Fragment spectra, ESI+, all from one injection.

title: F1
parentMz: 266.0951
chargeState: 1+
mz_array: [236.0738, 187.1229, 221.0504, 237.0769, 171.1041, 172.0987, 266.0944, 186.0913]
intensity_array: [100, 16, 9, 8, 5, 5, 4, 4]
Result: Ion formula probably C12H16N3O2S+. It comes off at 4.0 min.

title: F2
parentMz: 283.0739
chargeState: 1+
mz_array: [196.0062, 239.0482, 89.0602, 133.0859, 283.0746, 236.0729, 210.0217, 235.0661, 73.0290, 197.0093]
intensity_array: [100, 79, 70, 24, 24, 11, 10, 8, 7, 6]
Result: Ion formula probably C12H15N2O4S+. (p = 0.53). It comes off at 7.0 min.
Peaks: 283.0746 C12H15N2O4S+ precursor; 239.0482 C10H11N2O3S+; 210.0217 C9H8NO3S+; 196.0062 C8H6NO3S+; 89.0602 C4H9O2+; 73.0290 C3H5O2+

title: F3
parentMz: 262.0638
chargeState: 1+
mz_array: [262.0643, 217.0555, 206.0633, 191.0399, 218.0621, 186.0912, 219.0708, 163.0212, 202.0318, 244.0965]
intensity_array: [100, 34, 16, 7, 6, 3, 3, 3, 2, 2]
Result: Composition C12H12N3O2S+; not identified further. This ion alone may not settle the call. It comes off at 8.4 min.

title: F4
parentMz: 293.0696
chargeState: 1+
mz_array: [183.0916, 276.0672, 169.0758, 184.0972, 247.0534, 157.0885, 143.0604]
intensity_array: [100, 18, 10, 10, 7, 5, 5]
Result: C12H13N4O3S+; most likely C12H12N4O3S as [M+H]+. No structure assigned. Much of the strong signal is not assigned to this ion. It comes off at 10.5 min.

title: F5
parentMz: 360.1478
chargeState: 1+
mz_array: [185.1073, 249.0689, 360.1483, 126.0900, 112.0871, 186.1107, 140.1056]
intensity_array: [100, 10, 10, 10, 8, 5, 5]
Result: No annotation. It comes off at 10.7 min.

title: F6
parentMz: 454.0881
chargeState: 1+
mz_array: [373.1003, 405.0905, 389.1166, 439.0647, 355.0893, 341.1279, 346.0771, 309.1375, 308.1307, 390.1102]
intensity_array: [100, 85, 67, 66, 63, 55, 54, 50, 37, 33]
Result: Ranked ion formulas (unconfirmed): C22H20N3O4S2+ (score 0.24, explains 100%). It comes off at 11.0 min.

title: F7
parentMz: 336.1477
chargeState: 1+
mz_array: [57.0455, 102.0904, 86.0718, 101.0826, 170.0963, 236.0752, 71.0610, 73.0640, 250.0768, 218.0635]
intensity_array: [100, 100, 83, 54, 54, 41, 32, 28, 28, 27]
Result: Ion formula probably C15H22N5O2S+. (p = 0.76). It comes off at 11.3 min.
Peaks: 250.0768 C10H12N5OS+; 236.0752 C12H14NO2S+; 218.0635 C12H12NOS+; 170.0963 C12H12N+; 86.0718 C3H8N3+; 73.0640 C4H9O+; 71.0610 C3H7N2+; 57.0455 C2H5N2+

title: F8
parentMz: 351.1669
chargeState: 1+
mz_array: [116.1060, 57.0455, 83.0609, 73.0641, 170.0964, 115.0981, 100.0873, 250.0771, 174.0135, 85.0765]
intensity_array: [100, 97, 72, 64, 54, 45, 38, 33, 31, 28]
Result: Ion formula probably C16H24N5O2S+. The selected precursor is its M+1 isotope peak. (p = 0.69). It comes off at 13.6 min.

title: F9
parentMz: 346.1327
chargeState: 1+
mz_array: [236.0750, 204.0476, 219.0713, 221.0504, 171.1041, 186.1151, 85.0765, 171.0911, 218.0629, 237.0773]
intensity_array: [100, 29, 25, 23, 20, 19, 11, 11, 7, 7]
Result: Ranked ion formulas (unconfirmed): C16H20N5O2S+ (score 0.25, explains 100%). Small ions: 85.0765 C4H9N2+. It comes off at 13.7 min.

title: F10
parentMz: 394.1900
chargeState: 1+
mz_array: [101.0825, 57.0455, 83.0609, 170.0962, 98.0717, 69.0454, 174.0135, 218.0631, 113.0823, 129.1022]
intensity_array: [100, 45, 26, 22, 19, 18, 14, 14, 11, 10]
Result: Small ions: 69.0454 C3H5N2+, 57.0455 C2H5N2+. It comes off at 14.2 min.

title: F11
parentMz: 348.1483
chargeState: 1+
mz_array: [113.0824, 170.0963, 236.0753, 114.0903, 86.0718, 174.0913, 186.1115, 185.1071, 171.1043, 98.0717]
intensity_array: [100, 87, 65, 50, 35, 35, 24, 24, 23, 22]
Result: C16H22N5O2S+; most likely C16H21N5O2S as [M+H]+. No structure assigned. (p = 0.70). It comes off at 14.7 min.
Peaks: 236.0753 C12H14NO2S+; 185.1071 C12H13N2+; 170.0963 C12H12N+; 113.0824 C4H9N4+; 98.0717 C4H8N3+; 86.0718 C3H8N3+
Candidates for C16H21N5O2S [M+H]+, with the chance of each: CN(C)c1cccc2c(S(=O)(=O)CNNC3=NCCN3)cccc12 (in silico) 8%; CN(C)c1cccc2c(S(=O)(=O)N(C)NC3=NCCN3)cccc12 (in silico) 7%; none of these 85%

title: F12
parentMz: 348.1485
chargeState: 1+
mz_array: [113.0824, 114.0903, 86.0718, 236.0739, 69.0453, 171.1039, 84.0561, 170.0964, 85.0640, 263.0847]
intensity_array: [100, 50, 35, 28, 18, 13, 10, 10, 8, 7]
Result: C16H22N5O2S+; most likely C16H21N5O2S as [M+H]+. No structure assigned. (p = 0.73). It comes off at 16.0 min.
Peaks: 263.0847 C13H15N2O2S+; 236.0739 C12H14NO2S+; 170.0964 C12H12N+; 113.0824 C4H9N4+; 86.0718 C3H8N3+; 85.0640 C5H9O+; 84.0561 C3H6N3+; 69.0453 C3H5N2+
Candidates for C16H21N5O2S [M+H]+, with the chance of each: CN(C)c1cccc2c(S(=O)(=O)CNNC3=NCCN3)cccc12 (in silico) 8%; CN(C)c1cccc2c(S(=O)(=O)N(C)NC3=NCCN3)cccc12 (in silico) 7%; none of these 85%

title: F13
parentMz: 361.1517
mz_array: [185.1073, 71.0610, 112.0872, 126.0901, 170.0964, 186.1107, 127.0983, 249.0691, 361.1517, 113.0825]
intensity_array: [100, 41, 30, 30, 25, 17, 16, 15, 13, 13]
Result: Ranked ion formulas (unconfirmed): C17H21N4O5+ (score 0.10, explains 94%). Small ions: 71.0610 C3H7N2+. It comes off at 16.2 min.

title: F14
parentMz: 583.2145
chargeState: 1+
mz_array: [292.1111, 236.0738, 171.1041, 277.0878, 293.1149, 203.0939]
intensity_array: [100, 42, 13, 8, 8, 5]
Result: Ion formula probably C28H35N6O4S2+. Likely class: Naphthalenes. (p = 0.72). It comes off at 17.4 min.

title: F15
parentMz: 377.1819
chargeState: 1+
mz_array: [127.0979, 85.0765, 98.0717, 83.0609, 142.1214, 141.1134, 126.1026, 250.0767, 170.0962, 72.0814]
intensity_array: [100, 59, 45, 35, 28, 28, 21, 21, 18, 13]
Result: Ranked ion formulas (unconfirmed): C18H25N4O5+ (score 0.19, explains 94%). Small ions: 85.0765 C4H9N2+, 72.0814 C4H10N+. It comes off at 18.4 min.

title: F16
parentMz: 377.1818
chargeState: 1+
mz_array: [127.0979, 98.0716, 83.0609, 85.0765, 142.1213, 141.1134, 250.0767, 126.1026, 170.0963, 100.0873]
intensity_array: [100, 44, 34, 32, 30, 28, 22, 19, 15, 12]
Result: Ranked ion formulas (unconfirmed): C18H25N4O5+ (score 0.15, explains 95%). Small ions: 85.0765 C4H9N2+. It comes off at 18.8 min.

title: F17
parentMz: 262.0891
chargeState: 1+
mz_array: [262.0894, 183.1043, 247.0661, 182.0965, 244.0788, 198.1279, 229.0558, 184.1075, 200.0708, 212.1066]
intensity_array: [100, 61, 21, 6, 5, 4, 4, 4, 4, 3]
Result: C14H16NO2S+; most likely C14H15NO2S as [M+H]+. No structure assigned. (p = 0.87). It comes off at 18.9 min.
Peaks: 262.0894 C14H16NO2S+ precursor; 244.0788 C14H14NOS+; 212.1066 C14H14NO+; 200.0708 C12H10NO2+; 198.1279 C14H16N+; 182.0965 C13H12N+

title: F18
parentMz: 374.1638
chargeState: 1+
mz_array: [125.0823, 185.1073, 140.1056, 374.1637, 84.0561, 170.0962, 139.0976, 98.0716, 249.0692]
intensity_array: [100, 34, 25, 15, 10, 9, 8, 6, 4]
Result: No annotation. It comes off at 19.6 min.

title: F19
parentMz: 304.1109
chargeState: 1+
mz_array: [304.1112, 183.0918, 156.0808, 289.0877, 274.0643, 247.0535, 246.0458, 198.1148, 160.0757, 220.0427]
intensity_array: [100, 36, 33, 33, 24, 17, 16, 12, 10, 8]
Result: C15H18N3O2S+; most likely C15H17N3O2S as [M+H]+. No structure assigned. (p = 0.88). It comes off at 20.3 min.
Peaks: 304.1112 C15H18N3O2S+ precursor; 274.0643 C13H12N3O2S+; 247.0535 C12H11N2O2S+; 220.0427 C11H10NO2S+; 183.0918 C12H11N2+; 160.0757 C10H10NO+; 156.0808 C11H10N+

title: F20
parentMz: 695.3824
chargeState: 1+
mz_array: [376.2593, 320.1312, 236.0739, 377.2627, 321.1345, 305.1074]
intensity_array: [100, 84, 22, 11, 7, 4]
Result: No confident match or formula. It comes off at 21.3 min.

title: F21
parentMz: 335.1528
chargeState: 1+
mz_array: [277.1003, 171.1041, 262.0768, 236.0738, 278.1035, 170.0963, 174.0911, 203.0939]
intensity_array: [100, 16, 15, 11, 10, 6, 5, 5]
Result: Ion formula probably C16H23N4O2S+. This ion alone may not settle the call. (p = 0.89). It comes off at 22.1 min.
Peaks: 277.1003 C14H17N2O2S+; 236.0738 C12H14NO2S+; 203.0939 C10H11N4O+; 170.0963 C12H12N+

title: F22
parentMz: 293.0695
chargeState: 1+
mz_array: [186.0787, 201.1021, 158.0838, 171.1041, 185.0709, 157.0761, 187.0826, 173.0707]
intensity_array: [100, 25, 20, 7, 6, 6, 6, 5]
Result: Ion formula probably C12H13N4O3S+. (p = 0.61). It comes off at 22.1 min.
Peaks: 201.1021 C12H13N2O+; 185.0709 C11H9N2O+; 173.0707 C10H9N2O+; 157.0761 C10H9N2+

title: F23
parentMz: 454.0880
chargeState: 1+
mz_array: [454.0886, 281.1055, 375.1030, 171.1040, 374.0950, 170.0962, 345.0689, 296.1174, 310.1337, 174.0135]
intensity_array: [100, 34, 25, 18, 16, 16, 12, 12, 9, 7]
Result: Ranked ion formulas (unconfirmed): C22H20N3O4S2+ (score 0.10, explains 100%). It comes off at 22.4 min.

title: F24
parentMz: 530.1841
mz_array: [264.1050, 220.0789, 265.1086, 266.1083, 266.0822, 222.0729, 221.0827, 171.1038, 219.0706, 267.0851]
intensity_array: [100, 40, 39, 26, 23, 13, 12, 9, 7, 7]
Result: Ranked ion formulas (unconfirmed): C27H32NO8S+ (score 0.32, explains 98%). It comes off at 23.3 min.

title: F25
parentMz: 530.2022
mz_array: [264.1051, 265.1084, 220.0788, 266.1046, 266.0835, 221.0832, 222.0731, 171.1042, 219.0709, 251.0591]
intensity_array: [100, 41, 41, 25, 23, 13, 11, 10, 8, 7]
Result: Ranked ion formulas (unconfirmed): C27H32NO10+ (score 0.28, explains 95%). It comes off at 23.3 min.

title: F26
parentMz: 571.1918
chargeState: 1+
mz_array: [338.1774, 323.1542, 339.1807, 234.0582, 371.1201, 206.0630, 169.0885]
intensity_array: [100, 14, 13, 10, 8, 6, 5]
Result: C29H35N2O6S2+; most likely C29H34N2O6S2 as [M+H]+. No structure assigned. (p = 0.79). It comes off at 23.3 min.

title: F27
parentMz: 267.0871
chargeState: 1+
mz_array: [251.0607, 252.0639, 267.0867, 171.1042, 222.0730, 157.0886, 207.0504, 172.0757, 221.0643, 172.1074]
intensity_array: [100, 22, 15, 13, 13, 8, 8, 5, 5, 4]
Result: C13H16NO3S+; most likely C13H15NO3S as [M+H]+. No structure assigned. The selected precursor is its M+1 isotope peak. (p = 0.82). It comes off at 23.6 min.

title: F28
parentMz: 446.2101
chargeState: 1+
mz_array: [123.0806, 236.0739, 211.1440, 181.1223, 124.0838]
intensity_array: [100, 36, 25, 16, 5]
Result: Ranked ion formulas (unconfirmed): C23H32N3O4S+ (score 0.27, explains 95%). It comes off at 25.1 min.

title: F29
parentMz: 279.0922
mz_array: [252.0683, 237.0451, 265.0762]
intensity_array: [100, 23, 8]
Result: Ranked ion formulas (unconfirmed): C19H16Cl+ (score 0.46, explains 93%). Neutral losses: C3H6 to 237.0451. It comes off at 25.8 min.

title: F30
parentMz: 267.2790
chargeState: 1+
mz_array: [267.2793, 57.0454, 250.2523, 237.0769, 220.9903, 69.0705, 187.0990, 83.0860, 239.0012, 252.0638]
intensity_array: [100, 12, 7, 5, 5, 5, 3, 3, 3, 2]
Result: C17H35N2+; most likely C17H34N2 as [M+H]+. No structure assigned. (p = 0.81). It comes off at 26.4 min.
Peaks: 267.2793 C17H35N2+ precursor; 250.2523 C17H32N+; 83.0860 C6H11+; 69.0705 C5H9+; 57.0454 C2H5N2+

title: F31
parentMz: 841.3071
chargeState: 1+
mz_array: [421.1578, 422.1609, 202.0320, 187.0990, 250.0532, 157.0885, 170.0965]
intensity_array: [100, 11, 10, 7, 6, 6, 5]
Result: C48H49N4O6S2+; most likely C24H24N2O3S as [2M+H]+. No structure assigned. This ion alone may not settle the call. (p = 0.76). It comes off at 26.7 min.
Peaks: 170.0965 C12H12N+

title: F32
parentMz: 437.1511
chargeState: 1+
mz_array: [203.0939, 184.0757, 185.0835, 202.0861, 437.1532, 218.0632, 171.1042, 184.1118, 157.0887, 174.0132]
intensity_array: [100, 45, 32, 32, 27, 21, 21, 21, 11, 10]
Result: Ranked ion formulas (unconfirmed): C15H25N4O11+ (score 0.32, explains 97%); C24H25N2O4S+ (score 0.20, explains 100%). It comes off at 26.8 min.

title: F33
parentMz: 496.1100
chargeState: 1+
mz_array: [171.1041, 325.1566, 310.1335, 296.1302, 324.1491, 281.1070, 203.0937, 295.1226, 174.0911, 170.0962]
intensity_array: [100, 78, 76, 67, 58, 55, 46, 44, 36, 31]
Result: Ranked ion formulas (unconfirmed): C18H26NO13S+ (score 0.15, explains 100%). It comes off at 32.4 min.

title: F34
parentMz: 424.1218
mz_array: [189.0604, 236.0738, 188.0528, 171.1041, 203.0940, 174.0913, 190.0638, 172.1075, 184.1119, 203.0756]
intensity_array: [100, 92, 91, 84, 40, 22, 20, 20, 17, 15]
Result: Ion formula probably C23H23N2O2S2+. The selected precursor is its M+1 isotope peak. (p = 0.73). It comes off at 33.3 min.

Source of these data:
Source given for the study: environmental samples
Method: carbonyl derivatization
Study: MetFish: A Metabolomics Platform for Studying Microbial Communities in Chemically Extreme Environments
